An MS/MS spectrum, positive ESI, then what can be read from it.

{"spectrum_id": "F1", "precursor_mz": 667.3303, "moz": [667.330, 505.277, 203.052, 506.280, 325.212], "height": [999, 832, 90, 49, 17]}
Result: Ion formula probably C32H52NaO13+. Estimated probability 0.84. Energy setting: 27.5.
Peak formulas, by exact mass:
  m/z 667.330 C32H52NaO13+ (precursor)
  m/z 505.277 C26H42NaO8+
  m/z 203.052 C6H12NaO6+

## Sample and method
Study organism: Sagittaria trifolia
Acquired on: Q Exactive
Study: Reference metabolome of Sagittaria trifolia, several tissues, redundant spectra removed
